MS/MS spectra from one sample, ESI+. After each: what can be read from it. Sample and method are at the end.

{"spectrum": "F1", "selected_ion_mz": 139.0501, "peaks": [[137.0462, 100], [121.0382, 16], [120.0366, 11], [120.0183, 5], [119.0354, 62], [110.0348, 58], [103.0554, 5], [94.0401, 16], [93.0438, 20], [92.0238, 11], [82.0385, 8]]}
C6H7N2O2+; most likely C6H6N2O2 as [M+H]+. No structure assigned. Much of the strong signal is not assigned to this ion. RT 0.5 min.

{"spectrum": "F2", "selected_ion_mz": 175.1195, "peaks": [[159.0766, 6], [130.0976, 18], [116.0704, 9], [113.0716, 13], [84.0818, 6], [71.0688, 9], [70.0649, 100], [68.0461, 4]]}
Likely Arginine, NC(N)=NCCCC(N)C(=O)O (C6H14N4O2, [M+H]+). Likely class: Carboxylic acids and derivatives. Confidence 0.83. RT 0.3 min.
Structure candidates for C6H14N4O2 [M+H]+, most likely first: Arginine, NC(N)=NCCCC(N)C(=O)O 0.83; other 0.17
Fragment ions: 130.0976 = C5H12N3O+ (loss of CH3NO); 116.0704 = C5H10NO2+ (loss of CH5N3); 113.0716 = C5H9N2O+ (loss of CH6N2O); 84.0818 = C5H10N+ (loss of CH5N3O2); 70.0649 = C4H8N+

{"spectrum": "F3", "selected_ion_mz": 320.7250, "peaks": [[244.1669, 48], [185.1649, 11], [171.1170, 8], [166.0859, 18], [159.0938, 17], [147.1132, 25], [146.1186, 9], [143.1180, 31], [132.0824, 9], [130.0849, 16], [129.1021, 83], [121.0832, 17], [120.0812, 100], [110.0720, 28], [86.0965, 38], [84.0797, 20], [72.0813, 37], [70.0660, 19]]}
By mass alone: 86.0965 C5H12N+, 84.0797 C5H10N+, 72.0813 C4H10N+, 70.0660 C4H8N+. Often a marker: 86.0965 (leucine or isoleucine immonium), 84.0797 (lysine or pipecolate immonium), 70.0660 (proline immonium); isomers are possible. No confident formula. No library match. RT 3.9 min.

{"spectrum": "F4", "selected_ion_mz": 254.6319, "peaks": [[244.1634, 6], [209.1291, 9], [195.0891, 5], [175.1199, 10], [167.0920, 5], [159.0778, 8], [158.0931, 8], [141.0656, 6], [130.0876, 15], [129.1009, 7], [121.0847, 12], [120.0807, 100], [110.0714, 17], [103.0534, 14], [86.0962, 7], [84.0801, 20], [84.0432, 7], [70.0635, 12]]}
No confident formula. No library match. RT 3.2 min.

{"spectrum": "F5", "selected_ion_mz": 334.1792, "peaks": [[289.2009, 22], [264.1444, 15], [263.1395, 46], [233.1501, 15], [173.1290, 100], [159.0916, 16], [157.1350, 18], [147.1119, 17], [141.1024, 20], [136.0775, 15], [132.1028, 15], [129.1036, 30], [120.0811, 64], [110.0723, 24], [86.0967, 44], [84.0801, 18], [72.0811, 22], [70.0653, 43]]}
Tentatively Ala-Pro-Phe, CC(N)C(=O)N1CCCC1C(=O)NC(Cc1ccccc1)C(=O)O or a related isomer (C17H23N3O4, [M+H]+). Confidence 0.51. RT 3.8 min.
Structure candidates for C17H23N3O4 [M+H]+, most likely first: Ala-Pro-Phe, CC(N)C(=O)N1CCCC1C(=O)NC(Cc1ccccc1)C(=O)O 0.35; Ala-Phe-Pro, CC(N)C(=O)NC(Cc1ccccc1)C(=O)N1CCCC1C(=O)O 0.04; other 0.61
Fragment ions: 263.1395 = C14H19N2O3+ (loss of C3H5NO); 173.1290 = C8H17N2O2+; 159.0916 = C10H11N2+; 157.1350 = C8H17N2O+; 147.1119 = C6H15N2O2+; 141.1024 = C7H13N2O+; 136.0775 = C8H10NO+; 132.1028 = C6H14NO2+; 129.1036 = C6H13N2O+; 120.0811 = C8H10N+; 110.0723 = C5H8N3+; 86.0967 = C5H12N+; 84.0801 = C5H10N+; 72.0811 = C4H10N+; 70.0653 = C4H8N+

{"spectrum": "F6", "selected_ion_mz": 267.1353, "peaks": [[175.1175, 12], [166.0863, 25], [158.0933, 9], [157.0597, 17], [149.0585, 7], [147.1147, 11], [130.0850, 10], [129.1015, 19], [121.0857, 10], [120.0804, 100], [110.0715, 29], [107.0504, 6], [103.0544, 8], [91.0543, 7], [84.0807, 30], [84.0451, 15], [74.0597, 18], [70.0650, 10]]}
Tentatively H-Thr-Phe-OH, CC(O)C(N)C(=O)NC(Cc1ccccc1)C(=O)O or a related isomer (C13H18N2O4, [M+H]+). Confidence 0.58. RT 3.3 min.
Structure candidates for C13H18N2O4 [M+H]+, most likely first: H-Thr-Phe-OH, CC(O)C(N)C(=O)NC(Cc1ccccc1)C(=O)O 0.21; other 0.79
Fragment ions: 166.0863 = C9H12NO2+; 157.0597 = C6H9N2O3+; 149.0585 = C9H9O2+; 147.1147 = C6H15N2O2+; 130.0850 = C6H12NO2+; 129.1015 = C6H13N2O+; 120.0804 = C8H10N+; 107.0504 = C7H7O+; 103.0544 = C8H7+; 91.0543 = C7H7+; 84.0807 = C5H10N+; 84.0451 = C4H6NO+; 74.0597 = C3H8NO+; 70.0650 = C4H8N+

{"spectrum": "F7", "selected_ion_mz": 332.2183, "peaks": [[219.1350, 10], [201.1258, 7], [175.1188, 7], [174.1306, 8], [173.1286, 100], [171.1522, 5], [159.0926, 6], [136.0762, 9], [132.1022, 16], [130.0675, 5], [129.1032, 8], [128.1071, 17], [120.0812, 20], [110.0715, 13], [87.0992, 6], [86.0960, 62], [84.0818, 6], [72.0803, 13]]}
C15H30N3O5+; most likely C15H29N3O5 as [M+H]+. No structure assigned. A better scan would help confirm this. Confidence 0.88. RT 4.0 min.
Structure candidates for C15H29N3O5 [M+H]+, most likely first: Ser-Ile-Ile, CCC(C)C(NC(=O)C(NC(=O)C(N)CO)C(C)CC)C(=O)O 0.05; Ser-Ile-Leu, CCC(C)C(NC(=O)C(N)CO)C(=O)NC(CC(C)C)C(=O)O 0.03; Ser-Leu-Leu, CC(C)CC(NC(=O)C(CC(C)C)NC(=O)C(N)CO)C(=O)O 0.03; other 0.89
Fragment ions: 219.1350 = C9H19N2O4+; 173.1286 = C8H17N2O2+; 159.0926 = C10H11N2+; 136.0762 = C8H10NO+; 132.1022 = C6H14NO2+; 129.1032 = C6H13N2O+; 128.1071 = C7H14NO+; 120.0812 = C8H10N+; 110.0715 = C5H8N3+; 86.0960 = C5H12N+; 84.0818 = C5H10N+; 72.0803 = C4H10N+

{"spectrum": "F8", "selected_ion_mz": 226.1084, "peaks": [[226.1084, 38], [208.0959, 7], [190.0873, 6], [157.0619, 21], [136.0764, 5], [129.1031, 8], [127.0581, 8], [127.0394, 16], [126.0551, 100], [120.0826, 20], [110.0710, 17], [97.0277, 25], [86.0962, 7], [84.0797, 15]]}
Best ion formula, uncertain: C11H16NO4+. Confidence 0.65. RT 3.4 min.
Fragment ions: 226.1084 = C11H16NO4+ precursor; 208.0959 = C11H14NO3+ (loss of H2O); 190.0873 = C11H12NO2+ (loss of 2 H2O); 136.0764 = C8H10NO+ (loss of C3H6O3); 127.0394 = C6H7O3+ (loss of C5H9NO); 126.0551 = C6H8NO2+; 120.0826 = C8H10N+; 97.0277 = C5H5O2+; 86.0962 = C5H12N+; 84.0797 = C5H10N+

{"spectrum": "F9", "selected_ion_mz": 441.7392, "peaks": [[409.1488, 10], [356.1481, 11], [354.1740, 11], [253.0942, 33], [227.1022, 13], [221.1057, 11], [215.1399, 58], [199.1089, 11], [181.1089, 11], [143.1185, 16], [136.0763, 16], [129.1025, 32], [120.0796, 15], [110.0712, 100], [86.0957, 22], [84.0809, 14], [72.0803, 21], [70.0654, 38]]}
By mass alone: 86.0957 C5H12N+, 84.0809 C5H10N+, 72.0803 C4H10N+, 70.0654 C4H8N+. Often a marker: 86.0957 (leucine or isoleucine immonium), 70.0654 (proline immonium); isomers are possible. No confident formula. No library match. RT 3.5 min.

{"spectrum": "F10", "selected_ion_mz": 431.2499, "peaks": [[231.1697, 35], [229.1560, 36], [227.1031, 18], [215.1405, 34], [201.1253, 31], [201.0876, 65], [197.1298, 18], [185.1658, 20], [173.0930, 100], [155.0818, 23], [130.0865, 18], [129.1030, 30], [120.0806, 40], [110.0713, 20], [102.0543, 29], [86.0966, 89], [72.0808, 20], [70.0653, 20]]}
C19H35N4O7+; most likely C19H34N4O7 as [M+H]+. No structure assigned. A better scan would help confirm this. Confidence 0.76. RT 3.8 min.
Fragment ions: 231.1697 = C11H23N2O3+; 227.1031 = C10H15N2O4+; 201.0876 = C8H13N2O4+; 197.1298 = C10H17N2O2+; 185.1658 = C10H21N2O+; 173.0930 = C7H13N2O3+; 155.0818 = C7H11N2O2+; 130.0865 = C6H12NO2+; 129.1030 = C6H13N2O+; 120.0806 = C8H10N+; 110.0713 = C5H8N3+; 102.0543 = C4H8NO2+; 86.0966 = C5H12N+; 72.0808 = C4H10N+; 70.0653 = C4H8N+

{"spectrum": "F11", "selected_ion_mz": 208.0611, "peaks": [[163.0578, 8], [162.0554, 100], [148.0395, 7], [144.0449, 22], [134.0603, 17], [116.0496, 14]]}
C10H10NO4+; most likely C10H9NO4 as [M+H]+. No structure assigned. Likely class: Indoles and derivatives. A better scan would help confirm this. Confidence 0.93. RT 3.6 min.
Structure candidates for C10H9NO4 [M+H]+, most likely first: 2-(7-hydroxy-2-oxo-1,3-dihydroindol-3-yl)acetic acid, O=C(O)CC1C(=O)Nc2c(O)cccc21 0.12; 2-(6-hydroxy-2-oxo-1,3-dihydroindol-3-yl)acetic acid, O=C(O)CC1C(=O)Nc2cc(O)ccc21 0.04; 2-(5-hydroxy-2-oxo-1,3-dihydroindol-3-yl)acetic acid, O=C(O)CC1C(=O)Nc2ccc(O)cc21 (in silico) 0.03; other 0.81
Fragment ions: 162.0554 = C9H8NO2+ (loss of CH2O2); 148.0395 = C8H6NO2+ (loss of C2H4O2); 144.0449 = C9H6NO+ (loss of CH2O2 + H2O); 134.0603 = C8H8NO+ (loss of C2H2O3); 116.0496 = C8H6N+ (loss of C2H4O4)

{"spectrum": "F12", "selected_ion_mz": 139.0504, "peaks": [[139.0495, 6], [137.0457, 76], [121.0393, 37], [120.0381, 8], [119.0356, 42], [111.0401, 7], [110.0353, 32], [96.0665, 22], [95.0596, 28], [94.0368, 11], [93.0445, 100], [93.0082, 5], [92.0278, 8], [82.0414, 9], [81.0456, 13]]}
C6H7N2O2+; most likely C6H6N2O2 as [M+H]+. No structure assigned. RT 0.4 min.

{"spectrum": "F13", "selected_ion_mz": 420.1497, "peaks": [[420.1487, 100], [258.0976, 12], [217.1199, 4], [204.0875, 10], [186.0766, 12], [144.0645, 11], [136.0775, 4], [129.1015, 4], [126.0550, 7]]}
Best ion formula, uncertain: C15H27NNaO11+. A better scan would help confirm this. Confidence 0.65. RT 0.6 min.
Fragment ions: 420.1487 = C15H27NNaO11+ precursor; 204.0875 = C8H14NO5+; 186.0766 = C8H12NO4+; 136.0775 = C8H10NO+; 126.0550 = C6H8NO2+

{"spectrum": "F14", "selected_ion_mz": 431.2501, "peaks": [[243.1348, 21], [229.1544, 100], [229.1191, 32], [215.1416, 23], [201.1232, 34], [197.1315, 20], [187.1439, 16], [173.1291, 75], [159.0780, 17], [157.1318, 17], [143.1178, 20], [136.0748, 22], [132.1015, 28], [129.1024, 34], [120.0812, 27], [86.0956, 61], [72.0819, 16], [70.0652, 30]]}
C19H35N4O7+; most likely C19H34N4O7 as [M+H]+. No structure assigned. Confidence 0.83. RT 3.9 min.
Fragment ions: 243.1348 = C11H19N2O4+; 229.1544 = C11H21N2O3+; 229.1191 = C10H17N2O4+; 201.1232 = C9H17N2O3+; 197.1315 = C15H17+; 187.1439 = C9H19N2O2+; 173.1291 = C8H17N2O2+; 159.0780 = C6H11N2O3+; 157.1318 = C8H17N2O+; 143.1178 = C7H15N2O+; 136.0748 = C8H10NO+; 132.1015 = C6H14NO2+; 129.1024 = C6H13N2O+; 120.0812 = C8H10N+; 86.0956 = C5H12N+; 72.0819 = C4H10N+; 70.0652 = C4H8N+

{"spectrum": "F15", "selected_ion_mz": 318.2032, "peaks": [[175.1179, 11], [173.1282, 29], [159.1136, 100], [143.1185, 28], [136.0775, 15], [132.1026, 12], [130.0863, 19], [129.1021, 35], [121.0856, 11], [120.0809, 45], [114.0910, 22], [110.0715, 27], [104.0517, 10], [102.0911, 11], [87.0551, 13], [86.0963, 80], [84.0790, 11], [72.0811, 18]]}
Tentatively Ser-Val-Leu, CC(C)CC(NC(=O)C(NC(=O)C(N)CO)C(C)C)C(=O)O or a related isomer (C14H27N3O5, [M+H]+). A better scan would help confirm this. Confidence 0.51. RT 3.7 min.
Structure candidates for C14H27N3O5 [M+H]+, most likely first: Ser-Val-Ile, CCC(C)C(NC(=O)C(NC(=O)C(N)CO)C(C)C)C(=O)O 0.18; Ser-Val-Leu, CC(C)CC(NC(=O)C(NC(=O)C(N)CO)C(C)C)C(=O)O 0.13; Ser-Leu-Val, CC(C)CC(NC(=O)C(N)CO)C(=O)NC(C(=O)O)C(C)C 0.06; other 0.63
Fragment ions: 173.1282 = C8H17N2O2+; 159.1136 = C7H15N2O2+; 143.1185 = C7H15N2O+; 136.0775 = C8H10NO+; 132.1026 = C6H14NO2+; 130.0863 = C6H12NO2+; 129.1021 = C6H13N2O+; 120.0809 = C8H10N+; 114.0910 = C6H12NO+; 110.0715 = C5H8N3+; 102.0911 = C5H12NO+; 87.0551 = C3H7N2O+; 86.0963 = C5H12N+; 84.0790 = C5H10N+; 72.0811 = C4H10N+

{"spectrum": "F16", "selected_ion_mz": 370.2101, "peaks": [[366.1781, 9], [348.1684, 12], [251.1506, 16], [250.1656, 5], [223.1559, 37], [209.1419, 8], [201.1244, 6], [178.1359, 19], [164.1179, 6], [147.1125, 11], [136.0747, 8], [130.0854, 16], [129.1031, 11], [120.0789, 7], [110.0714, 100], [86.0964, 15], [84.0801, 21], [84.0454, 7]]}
Tentatively CC(C)CC(NC(=O)C(NC(=O)C(N)Cc1cnc[nH]1)C(C)O)C(=O)O or a related isomer (C16H27N5O5, [M+H]+). Confidence 0.50. RT 3.4 min.
Fragment ions: 251.1506 = C12H19N4O2+; 201.1244 = C9H17N2O3+; 164.1179 = C9H14N3+; 147.1125 = C6H15N2O2+; 136.0747 = C8H10NO+; 130.0854 = C6H12NO2+; 129.1031 = C6H13N2O+; 110.0714 = C5H8N3+; 86.0964 = C5H12N+; 84.0801 = C5H10N+; 84.0454 = C4H6NO+

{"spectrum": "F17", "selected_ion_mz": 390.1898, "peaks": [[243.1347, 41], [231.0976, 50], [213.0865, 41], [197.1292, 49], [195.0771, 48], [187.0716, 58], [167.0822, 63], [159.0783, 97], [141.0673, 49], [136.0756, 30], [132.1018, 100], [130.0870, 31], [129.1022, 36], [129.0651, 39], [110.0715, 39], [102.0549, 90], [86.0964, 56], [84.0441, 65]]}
Tentatively Glu-Glu-Ile, CCC(C)C(NC(=O)C(CCC(=O)O)NC(=O)C(N)CCC(=O)O)C(=O)O or a related isomer (C16H27N3O8, [M+H]+). Confidence 0.51. RT 3.5 min.
Structure candidates for C16H27N3O8 [M+H]+, most likely first: Glu-Glu-Leu, CC(C)CC(NC(=O)C(CCC(=O)O)NC(=O)C(N)CCC(=O)O)C(=O)O 0.30; Glu-Glu-Ile, CCC(C)C(NC(=O)C(CCC(=O)O)NC(=O)C(N)CCC(=O)O)C(=O)O 0.08; other 0.62
Fragment ions: 243.1347 = C11H19N2O4+; 231.0976 = C9H15N2O5+; 213.0865 = C9H13N2O4+; 197.1292 = C10H17N2O2+; 195.0771 = C9H11N2O3+; 187.0716 = C7H11N2O4+; 167.0822 = C8H11N2O2+; 141.0673 = C6H9N2O2+; 136.0756 = C8H10NO+; 132.1018 = C6H14NO2+; 130.0870 = C6H12NO2+; 129.1022 = C6H13N2O+; 129.0651 = C5H9N2O2+; 110.0715 = C5H8N3+; 102.0549 = C4H8NO2+; 86.0964 = C5H12N+; 84.0441 = C4H6NO+

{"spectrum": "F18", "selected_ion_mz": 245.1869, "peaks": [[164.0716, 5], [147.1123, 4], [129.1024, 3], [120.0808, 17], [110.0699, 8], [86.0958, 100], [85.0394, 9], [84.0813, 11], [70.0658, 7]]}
[M+H]+ of C12H24N2O3; probably H-Ile-Leu-OH, CCC(C)C(N)C(=O)NC(CC(C)C)C(=O)O or a near isomer. Confidence 0.76. RT 3.7 min.
Structure candidates for C12H24N2O3 [M+H]+, most likely first: Leucylleucine, CC(C)CC(N)C(=O)NC(CC(C)C)C(=O)O 0.30; H-Leu-Ile-OH, CCC(C)C(NC(=O)C(N)CC(C)C)C(=O)O 0.08; H-Ile-Leu-OH, CCC(C)C(N)C(=O)NC(CC(C)C)C(=O)O 0.06; Isoleucylisoleucine, CCC(C)C(N)C(=O)NC(C(=O)O)C(C)CC 0.04; other 0.52
Fragment ions: 120.0808 = C8H10N+; 86.0958 = C5H12N+; 85.0394 = C3H5N2O+; 84.0813 = C5H10N+; 70.0658 = C4H8N+

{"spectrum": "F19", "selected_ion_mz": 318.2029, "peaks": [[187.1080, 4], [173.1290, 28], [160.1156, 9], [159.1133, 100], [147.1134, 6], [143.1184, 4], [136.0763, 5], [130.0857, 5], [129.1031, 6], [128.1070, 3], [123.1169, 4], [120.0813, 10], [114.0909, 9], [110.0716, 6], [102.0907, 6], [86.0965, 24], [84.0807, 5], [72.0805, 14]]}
Tentatively Ser-Val-Leu, CC(C)CC(NC(=O)C(NC(=O)C(N)CO)C(C)C)C(=O)O or a related isomer (C14H27N3O5, [M+H]+). Likely class: Carboxylic acids and derivatives. Confidence 0.51. RT 3.7 min.
Structure candidates for C14H27N3O5 [M+H]+, most likely first: Ser-Val-Ile, CCC(C)C(NC(=O)C(NC(=O)C(N)CO)C(C)C)C(=O)O 0.20; Ser-Val-Leu, CC(C)CC(NC(=O)C(NC(=O)C(N)CO)C(C)C)C(=O)O 0.15; Ser-Leu-Val, CC(C)CC(NC(=O)C(N)CO)C(=O)NC(C(=O)O)C(C)C 0.07; other 0.58
Fragment ions: 187.1080 = C8H15N2O3+; 173.1290 = C8H17N2O2+; 159.1133 = C7H15N2O2+; 147.1134 = C6H15N2O2+; 143.1184 = C7H15N2O+; 136.0763 = C8H10NO+; 130.0857 = C6H12NO2+; 129.1031 = C6H13N2O+; 120.0813 = C8H10N+; 114.0909 = C6H12NO+; 110.0716 = C5H8N3+; 102.0907 = C5H12NO+; 86.0965 = C5H12N+; 84.0807 = C5H10N+; 72.0805 = C4H10N+

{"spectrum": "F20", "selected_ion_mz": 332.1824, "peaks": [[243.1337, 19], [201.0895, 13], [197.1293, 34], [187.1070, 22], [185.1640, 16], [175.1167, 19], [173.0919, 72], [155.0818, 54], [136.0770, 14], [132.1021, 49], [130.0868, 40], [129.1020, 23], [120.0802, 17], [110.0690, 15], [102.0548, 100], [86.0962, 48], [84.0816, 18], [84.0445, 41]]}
C14H26N3O6+; most likely C14H25N3O6 as [M+H]+. No structure assigned. Confidence 0.82. RT 3.4 min.
Fragment ions: 243.1337 = C11H19N2O4+ (loss of C3H7NO2); 197.1293 = C10H17N2O2+; 187.1070 = C8H15N2O3+; 185.1640 = C10H21N2O+; 173.0919 = C7H13N2O3+; 155.0818 = C7H11N2O2+; 136.0770 = C8H10NO+; 132.1021 = C6H14NO2+; 130.0868 = C6H12NO2+; 129.1020 = C6H13N2O+; 120.0802 = C8H10N+; 102.0548 = C4H8NO2+; 86.0962 = C5H12N+; 84.0816 = C5H10N+; 84.0445 = C4H6NO+

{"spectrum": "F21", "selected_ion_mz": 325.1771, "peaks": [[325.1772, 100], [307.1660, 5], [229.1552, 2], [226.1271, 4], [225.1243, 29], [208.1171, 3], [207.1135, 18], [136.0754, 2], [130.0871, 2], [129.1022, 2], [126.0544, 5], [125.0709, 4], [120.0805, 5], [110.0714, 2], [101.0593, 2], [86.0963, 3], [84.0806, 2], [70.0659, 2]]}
Best ion formula, uncertain: C16H25N2O5+. A better scan would help confirm this. Confidence 0.67. RT 3.8 min.
Fragment ions: 325.1772 = C16H25N2O5+ precursor; 307.1660 = C16H23N2O4+ (loss of H2O); 229.1552 = C11H21N2O3+ (loss of C5H4O2); 225.1243 = C11H17N2O3+; 207.1135 = C11H15N2O2+; 136.0754 = C8H10NO+; 130.0871 = C6H12NO2+; 129.1022 = C6H13N2O+; 126.0544 = C6H8NO2+; 125.0709 = C6H9N2O+; 120.0805 = C8H10N+; 101.0593 = C5H9O2+; 86.0963 = C5H12N+; 84.0806 = C5H10N+; 70.0659 = C4H8N+

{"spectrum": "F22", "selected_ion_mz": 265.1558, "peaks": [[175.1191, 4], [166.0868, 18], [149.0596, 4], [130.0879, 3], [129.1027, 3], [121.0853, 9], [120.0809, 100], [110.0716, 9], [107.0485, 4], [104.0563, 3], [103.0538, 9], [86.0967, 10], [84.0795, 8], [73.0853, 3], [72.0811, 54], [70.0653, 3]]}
C14H21N2O3+; most likely C14H20N2O3 as [M+H]+. No structure assigned. Confidence 0.97. RT 3.7 min.
Structure candidates for C14H20N2O3 [M+H]+, most likely first: Valylphenylalanine, CC(C)C(N)C(=O)NC(Cc1ccccc1)C(=O)O 0.10; other 0.90
Fragment ions: 166.0868 = C9H12NO2+ (loss of C5H9NO); 149.0596 = C9H9O2+; 120.0809 = C8H10N+; 103.0538 = C8H7+; 86.0967 = C5H12N+; 84.0795 = C5H10N+; 72.0811 = C4H10N+

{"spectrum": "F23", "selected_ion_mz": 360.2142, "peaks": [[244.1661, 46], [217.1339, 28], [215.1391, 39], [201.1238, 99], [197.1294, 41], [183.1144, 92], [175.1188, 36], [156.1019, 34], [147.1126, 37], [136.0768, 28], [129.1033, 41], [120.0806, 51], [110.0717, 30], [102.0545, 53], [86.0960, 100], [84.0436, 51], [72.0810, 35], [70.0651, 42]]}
Tentatively Glu-Leu-Val, CC(C)CC(NC(=O)C(N)CCC(=O)O)C(=O)NC(C(=O)O)C(C)C or a related isomer (C16H29N3O6, [M+H]+). Confidence 0.51. RT 3.7 min.
Fragment ions: 244.1661 = C11H22N3O3+; 217.1339 = C13H17N2O+; 215.1391 = C10H19N2O3+; 201.1238 = C9H17N2O3+; 197.1294 = C10H17N2O2+; 183.1144 = C9H15N2O2+; 156.1019 = C8H14NO2+; 147.1126 = C6H15N2O2+; 136.0768 = C8H10NO+; 129.1033 = C6H13N2O+; 120.0806 = C8H10N+; 110.0717 = C5H8N3+; 102.0545 = C4H8NO2+; 86.0960 = C5H12N+; 84.0436 = C4H6NO+; 72.0810 = C4H10N+; 70.0651 = C4H8N+

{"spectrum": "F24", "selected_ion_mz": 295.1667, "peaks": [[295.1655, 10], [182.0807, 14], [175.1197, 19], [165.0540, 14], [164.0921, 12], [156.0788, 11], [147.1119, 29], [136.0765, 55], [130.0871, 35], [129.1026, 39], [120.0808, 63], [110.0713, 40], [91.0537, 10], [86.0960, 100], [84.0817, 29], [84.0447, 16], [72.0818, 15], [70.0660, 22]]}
[M+H]+ of C15H22N2O4; probably H-Leu-Tyr-OH, CC(C)CC(N)C(=O)NC(Cc1ccc(O)cc1)C(=O)O or a near isomer. Likely class: Carboxylic acids and derivatives. Confidence 0.78. RT 3.4 min.
Structure candidates for C15H22N2O4 [M+H]+, most likely first: H-Leu-Tyr-OH, CC(C)CC(N)C(=O)NC(Cc1ccc(O)cc1)C(=O)O 0.12; 2-(6-aminohexanoylamino)-3-(4-hydroxyphenyl)propanoic acid, NCCCCCC(=O)NC(Cc1ccc(O)cc1)C(=O)O 0.05; other 0.83
Fragment ions: 295.1655 = C15H23N2O4+ precursor; 182.0807 = C9H12NO3+; 165.0540 = C9H9O3+; 164.0921 = C6H14NO4+; 147.1119 = C6H15N2O2+; 136.0765 = C8H10NO+; 130.0871 = C6H12NO2+; 129.1026 = C6H13N2O+; 120.0808 = C8H10N+; 91.0537 = C7H7+; 86.0960 = C5H12N+; 84.0817 = C5H10N+; 84.0447 = C4H6NO+; 72.0818 = C4H10N+; 70.0660 = C4H8N+

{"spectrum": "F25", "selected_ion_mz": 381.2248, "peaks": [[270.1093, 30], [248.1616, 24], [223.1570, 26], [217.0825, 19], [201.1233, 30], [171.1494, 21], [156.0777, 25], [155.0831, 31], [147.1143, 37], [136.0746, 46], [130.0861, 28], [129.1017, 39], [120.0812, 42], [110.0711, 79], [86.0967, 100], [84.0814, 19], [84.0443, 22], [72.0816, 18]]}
By mass alone: 86.0967 C5H12N+, 84.0814 C5H10N+, 72.0816 C4H10N+. Often a marker: 86.0967 (leucine or isoleucine immonium), 84.0814 (lysine or pipecolate immonium); isomers are possible. No confident formula. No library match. RT 3.6 min.

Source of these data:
Organism or sample type: Rattus norvegicus
Mass spectrometer: impact
Run details: method: C18 reversed-phase UHPLC, positive mode, Bruker maXis Impact; material: cecal content
